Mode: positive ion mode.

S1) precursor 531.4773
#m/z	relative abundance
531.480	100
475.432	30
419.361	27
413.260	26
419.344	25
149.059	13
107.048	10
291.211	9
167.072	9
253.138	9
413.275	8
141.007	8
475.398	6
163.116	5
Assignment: Composition C35H63O3+; not identified further. This ion alone may not settle the call. RT = 493 s

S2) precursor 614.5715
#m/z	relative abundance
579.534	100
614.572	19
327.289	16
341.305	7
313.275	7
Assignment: Ion formula probably C37H76NO5+. RT = 507 s.
Fragment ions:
  m/z 313.275 C19H37O3+
  m/z 327.289 C20H39O3+
  m/z 341.305 C21H41O3+
  m/z 579.534 C37H71O4+
  m/z 614.572 C37H76NO5+ precursor

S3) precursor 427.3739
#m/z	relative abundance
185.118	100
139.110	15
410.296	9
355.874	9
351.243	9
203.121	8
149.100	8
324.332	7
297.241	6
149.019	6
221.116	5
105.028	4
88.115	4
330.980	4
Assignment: Ion C26H51O4+, likely [M+H]+ of C26H50O4; structure open. Likely class: Fatty Acyls. A better scan would help confirm this. Estimated probability 0.92. RT = 555 s.
Ranked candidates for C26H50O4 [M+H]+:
  bis (2ethylhexyl) sebacate, CCCCC(CC)COC(=O)CCCCCCCCC(=O)OCC(CC)CCCC (0.06)
  Dioctyl sebacate, CCCCCCCCOC(=O)CCCCCCCCC(=O)OCCCCCCCC (0.05)
  other (0.89)
Fragment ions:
  m/z 139.110 C9H15O+
  m/z 185.118 C10H17O3+
  m/z 297.241 C18H33O3+

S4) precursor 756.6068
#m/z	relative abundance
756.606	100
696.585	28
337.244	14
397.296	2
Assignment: Ion formula probably C45H83NNaO6+. This ion alone may not settle the call. Estimated probability 0.52. RT = 558 s.
Fragment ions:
  m/z 397.296 C23H41O5+
  m/z 696.585 C43H79NNaO4+
  m/z 756.606 C45H83NNaO6+ precursor

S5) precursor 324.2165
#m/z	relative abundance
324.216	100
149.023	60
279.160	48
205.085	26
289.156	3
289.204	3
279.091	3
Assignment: Neutral losses: C2H7N to 279.160. Formula candidates: C18H30NO4+ (score 0.69, explains 54%). If C18H30NO4+: peaks explained: 279.160 C16H23O4+, 149.023 C8H5O3+. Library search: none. RT = 573 s

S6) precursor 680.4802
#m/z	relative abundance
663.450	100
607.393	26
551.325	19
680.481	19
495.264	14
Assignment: [M+NH4]+ of C42H63O4P, probably Tris(2,4-di-tert-butylphenyl)phosphate, CC(C)(C)c1ccc(OP(=O)(Oc2ccc(C(C)(C)C)cc2C(C)(C)C)Oc2ccc(C(C)(C)C)cc2C(C)(C)C)c(C(C)(C)C)c1. Likely class: Organic phosphoric acids and derivatives. Estimated probability 0.73. RT = 582 s.
Ranked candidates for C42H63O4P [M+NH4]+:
  Tris(2,4-di-tert-butylphenyl)phosphate, CC(C)(C)c1ccc(OP(=O)(Oc2ccc(C(C)(C)C)cc2C(C)(C)C)Oc2ccc(C(C)(C)C)cc2C(C)(C)C)c(C(C)(C)C)c1 (0.73)
  tris(3,5-ditert-butylphenyl) phosphate, CC(C)(C)c1cc(OP(=O)(Oc2cc(C(C)(C)C)cc(C(C)(C)C)c2)Oc2cc(C(C)(C)C)cc(C(C)(C)C)c2)cc(C(C)(C)C)c1 (0.04)
  other (0.23)
Fragment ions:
  m/z 495.264 C30H40O4P+
  m/z 551.325 C34H48O4P+
  m/z 607.393 C38H56O4P+
  m/z 663.450 C42H64O4P+
  m/z 680.481 C42H67NO4P+ precursor

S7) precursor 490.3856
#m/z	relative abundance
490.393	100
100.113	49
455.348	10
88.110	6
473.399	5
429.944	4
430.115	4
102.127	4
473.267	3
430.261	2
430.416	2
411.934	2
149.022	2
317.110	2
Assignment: Neutral losses: H2O + NH3 to 455.348. Small ions: 102.127 C6H16N+, 100.113 C6H14N+. No confident formula. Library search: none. RT = 649 s

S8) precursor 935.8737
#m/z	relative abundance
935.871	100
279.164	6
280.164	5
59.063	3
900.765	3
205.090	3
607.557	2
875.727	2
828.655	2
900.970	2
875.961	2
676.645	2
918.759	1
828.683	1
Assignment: Composition C58H115N2O6+; not identified further. This ion alone may not settle the call. RT = 672 s

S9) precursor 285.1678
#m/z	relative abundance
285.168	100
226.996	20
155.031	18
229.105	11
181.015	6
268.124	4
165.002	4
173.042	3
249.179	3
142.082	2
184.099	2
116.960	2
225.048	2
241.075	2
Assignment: Neutral losses: C4H8 to 229.105. No confident formula. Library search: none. RT = 673 s

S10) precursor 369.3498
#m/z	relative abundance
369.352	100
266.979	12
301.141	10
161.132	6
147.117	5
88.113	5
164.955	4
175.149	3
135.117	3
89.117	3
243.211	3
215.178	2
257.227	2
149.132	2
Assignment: Composition C27H45+; not identified further. Likely class: Steroids and steroid derivatives. Estimated probability 0.98. RT = 681 s.
Fragment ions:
  m/z 135.117 C10H15+
  m/z 147.117 C11H15+
  m/z 149.132 C11H17+
  m/z 161.132 C12H17+
  m/z 175.149 C13H19+
  m/z 215.178 C16H23+
  m/z 243.211 C18H27+
  m/z 257.227 C19H29+
  m/z 369.352 C27H45+ precursor

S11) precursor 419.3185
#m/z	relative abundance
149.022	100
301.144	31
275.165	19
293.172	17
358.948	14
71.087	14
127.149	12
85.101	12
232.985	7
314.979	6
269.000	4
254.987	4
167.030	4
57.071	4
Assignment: Small ions: 127.149 C9H19+, 85.101 C6H13+, 71.087 C5H11+. No confident formula. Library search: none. RT = 687 s

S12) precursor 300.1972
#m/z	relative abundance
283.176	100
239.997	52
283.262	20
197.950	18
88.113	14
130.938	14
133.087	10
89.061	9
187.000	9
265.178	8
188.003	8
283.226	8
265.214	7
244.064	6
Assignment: Small ions: 89.061 C4H9O2+, 88.113 C5H14N+. No confident formula. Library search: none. RT = 716 s

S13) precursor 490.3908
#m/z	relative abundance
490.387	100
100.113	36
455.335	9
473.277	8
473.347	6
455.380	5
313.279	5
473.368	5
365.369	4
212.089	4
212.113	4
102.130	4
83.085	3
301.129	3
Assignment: Ion formula probably C30H52NO4+. A better scan would help confirm this. RT = 742 s

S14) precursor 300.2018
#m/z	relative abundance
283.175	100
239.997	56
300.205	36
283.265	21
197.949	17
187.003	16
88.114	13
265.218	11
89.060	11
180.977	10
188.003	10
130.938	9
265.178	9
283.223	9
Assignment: Ion formula probably C12H30NO7+. RT = 751 s

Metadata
Method: positive mode QTOF
Material: lipid standards
Run type: standard
Study: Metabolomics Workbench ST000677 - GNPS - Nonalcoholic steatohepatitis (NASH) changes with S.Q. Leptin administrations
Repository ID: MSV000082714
